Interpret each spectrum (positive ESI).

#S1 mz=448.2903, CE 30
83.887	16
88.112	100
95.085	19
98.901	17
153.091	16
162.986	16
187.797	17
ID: Tentative formulas, best first: C22H42NO8+ (score 0.57, explains 53%). Under C22H42NO8+: peaks explained: 162.986 C4H3O7+, 153.091 C9H13O2+, 95.085 C7H11+. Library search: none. The spectrum may be mixed. Retention time: 85 s.

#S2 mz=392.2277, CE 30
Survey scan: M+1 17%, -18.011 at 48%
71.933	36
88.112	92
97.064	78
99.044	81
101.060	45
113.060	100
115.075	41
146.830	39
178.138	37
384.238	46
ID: Tentative composition C18H34NO8+. A better scan would help confirm this. Retention time: 85 s.
Peaks: 88.112 C5H14N+; 97.064 C6H9O+; 99.044 C5H7O2+; 101.060 C5H9O2+; 113.060 C6H9O2+; 115.075 C6H11O2+

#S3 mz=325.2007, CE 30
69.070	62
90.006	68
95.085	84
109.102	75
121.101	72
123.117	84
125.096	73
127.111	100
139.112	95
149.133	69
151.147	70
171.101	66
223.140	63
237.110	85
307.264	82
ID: Ion C18H29O5+, likely [M+H]+ of C18H28O5; structure open. A better scan would help confirm this. The spectrum may be mixed. Retention time: 84 s.
Possible structures for C18H28O5 [M+H]+ (probability): Hymeglusin, CC(=CC(=O)O)C=C(C)CC(C)CCCCC1OC(=O)C1CO 0.21; CC(C)=CCCC(C)=CCCC(C)=CCOC(C(=O)O)C(=O)O 0.05; CC1CCC(O)(C(C)C)C2C=C(COC(=O)CC(=O)O)CCC12 0.03; not listed 0.71
Peaks: 69.070 C5H9+; 95.085 C7H11+; 121.101 C9H13+; 123.117 C9H15+; 125.096 C8H13O+; 127.111 C8H15O+; 139.112 C9H15O+; 151.147 C11H19+; 171.101 C9H15O3+

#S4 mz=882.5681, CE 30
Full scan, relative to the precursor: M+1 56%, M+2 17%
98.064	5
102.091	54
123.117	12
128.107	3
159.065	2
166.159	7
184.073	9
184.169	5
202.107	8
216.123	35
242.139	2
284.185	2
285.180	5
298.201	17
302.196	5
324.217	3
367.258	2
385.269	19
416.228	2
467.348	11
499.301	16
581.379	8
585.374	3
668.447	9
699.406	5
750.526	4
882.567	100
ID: By mass alone: 166.159 C11H20N+, 128.107 C7H14NO+, 123.117 C9H15+, 102.091 C5H12NO+. Formula: undetermined. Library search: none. Retention time: 85 s.

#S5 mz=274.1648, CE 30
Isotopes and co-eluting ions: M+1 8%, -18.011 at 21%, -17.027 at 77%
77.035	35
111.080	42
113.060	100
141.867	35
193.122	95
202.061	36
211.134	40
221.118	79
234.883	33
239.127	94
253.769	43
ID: Tentative composition C13H24NO5+. A better scan would help confirm this. Retention time: 85 s.
Peaks: 111.080 C7H11O+; 113.060 C6H9O2+; 193.122 C12H17O2+ (loss of CH7NO3); 239.127 C13H19O4+ (loss of H2O + NH3)

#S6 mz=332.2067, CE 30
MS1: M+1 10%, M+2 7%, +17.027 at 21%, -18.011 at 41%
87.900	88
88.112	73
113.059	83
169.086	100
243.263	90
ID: Tentative composition C16H30NO6+. A better scan would help confirm this. Retention time: 85 s.
Peaks: 88.112 C5H14N+; 113.059 C6H9O2+; 169.086 C9H13O3+

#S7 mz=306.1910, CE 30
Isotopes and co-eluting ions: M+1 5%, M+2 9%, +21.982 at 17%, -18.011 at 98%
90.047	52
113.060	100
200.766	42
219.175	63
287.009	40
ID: Tentative composition C14H28NO6+. A better scan would help confirm this. Retention time: 85 s.

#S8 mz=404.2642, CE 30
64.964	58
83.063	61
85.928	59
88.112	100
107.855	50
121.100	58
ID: Tentative composition C20H38NO7+. A better scan would help confirm this. Much of the strong signal is not assigned to this ion. The spectrum may be mixed. Retention time: 85 s.

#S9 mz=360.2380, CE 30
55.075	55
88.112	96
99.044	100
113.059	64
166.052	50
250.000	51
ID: Tentative composition C18H34NO6+. The spectrum may be mixed. Retention time: 85 s.
Peaks: 88.112 C5H14N+; 99.044 C5H7O2+; 113.059 C6H9O2+

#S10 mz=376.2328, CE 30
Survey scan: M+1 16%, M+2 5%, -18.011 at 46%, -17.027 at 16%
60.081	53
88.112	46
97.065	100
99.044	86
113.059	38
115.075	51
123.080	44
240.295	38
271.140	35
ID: Tentative composition C18H34NO7+. Retention time: 85 s.
Peaks: 60.081 C3H10N+; 88.112 C5H14N+; 97.065 C6H9O+; 99.044 C5H7O2+; 113.059 C6H9O2+; 115.075 C6H11O2+; 123.080 C8H11O+

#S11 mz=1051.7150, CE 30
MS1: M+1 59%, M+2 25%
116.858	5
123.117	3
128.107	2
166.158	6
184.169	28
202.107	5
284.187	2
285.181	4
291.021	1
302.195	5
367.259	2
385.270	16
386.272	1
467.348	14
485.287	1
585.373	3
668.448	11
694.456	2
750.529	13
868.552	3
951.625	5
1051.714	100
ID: By mass alone: 166.158 C11H20N+, 128.107 C7H14NO+, 123.117 C9H15+. Formula: undetermined. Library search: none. Retention time: 85 s.

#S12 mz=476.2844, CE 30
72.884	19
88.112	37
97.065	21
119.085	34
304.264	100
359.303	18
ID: By mass alone: 119.085 C9H11+, 97.065 C6H9O+, 88.112 C5H14N+. Formula: undetermined. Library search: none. The spectrum may be mixed. Retention time: 84 s.

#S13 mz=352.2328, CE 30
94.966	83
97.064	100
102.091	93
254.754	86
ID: Tentative composition C16H34NO7+. The spectrum may be mixed. Retention time: 84 s.
Peaks: 97.064 C6H9O+; 102.091 C5H12NO+

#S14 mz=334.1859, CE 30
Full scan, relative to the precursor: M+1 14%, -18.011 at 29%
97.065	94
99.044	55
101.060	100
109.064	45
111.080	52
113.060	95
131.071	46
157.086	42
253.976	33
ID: Ion C15H28NO7+, likely [M+NH4]+ of C15H24O7; structure open. Retention time: 85 s.
Peaks: 97.065 C6H9O+; 99.044 C5H7O2+; 101.060 C5H9O2+; 109.064 C7H9O+; 111.080 C7H11O+; 113.060 C6H9O2+; 131.071 C6H11O3+; 157.086 C8H13O3+

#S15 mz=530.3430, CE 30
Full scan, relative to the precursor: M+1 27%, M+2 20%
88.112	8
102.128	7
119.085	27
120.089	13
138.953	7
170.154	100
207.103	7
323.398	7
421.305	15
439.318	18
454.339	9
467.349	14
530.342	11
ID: By mass alone: 170.154 C10H20NO+, 119.085 C9H11+, 102.128 C6H16N+, 88.112 C5H14N+. Formula: undetermined. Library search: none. Retention time: 84 s.

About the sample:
Mass spectrometer: Thermo Orbitrap ID-X Tribrid
Sample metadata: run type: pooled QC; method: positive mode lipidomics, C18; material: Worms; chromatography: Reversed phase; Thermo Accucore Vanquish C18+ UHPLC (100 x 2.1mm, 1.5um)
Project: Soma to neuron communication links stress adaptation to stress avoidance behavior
